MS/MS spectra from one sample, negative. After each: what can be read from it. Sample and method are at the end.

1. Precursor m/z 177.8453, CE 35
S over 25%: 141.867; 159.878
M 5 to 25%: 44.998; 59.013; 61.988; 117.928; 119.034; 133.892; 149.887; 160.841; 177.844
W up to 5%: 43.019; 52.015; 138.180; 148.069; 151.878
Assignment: Reads as inorganic or metal-containing ion. Estimated probability 0.80. tR 76 s.

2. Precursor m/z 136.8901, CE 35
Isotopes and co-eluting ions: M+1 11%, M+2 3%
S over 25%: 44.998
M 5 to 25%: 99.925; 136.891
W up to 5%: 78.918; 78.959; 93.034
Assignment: Reads as inorganic or metal-containing ion. A better scan would help confirm this. Estimated probability 0.78. tR 76 s.

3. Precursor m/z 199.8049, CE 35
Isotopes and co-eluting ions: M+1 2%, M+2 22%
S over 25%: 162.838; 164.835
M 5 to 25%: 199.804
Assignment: Reads as inorganic or metal-containing ion. A better scan would help confirm this. Estimated probability 0.78. tR 77 s.

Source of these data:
Sample origin: Homo sapiens
Mass spectrometer: Thermo Orbitrap Fusion Lumos Tribrid
Method: reversed-phase negative
Time: day 28 after CAR T infusion
Clinical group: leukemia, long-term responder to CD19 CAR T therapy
Treatment: CD19 CAR T cell therapy
Material: bone marrow serum
This injection: sample source: Bone marrow serum
Title: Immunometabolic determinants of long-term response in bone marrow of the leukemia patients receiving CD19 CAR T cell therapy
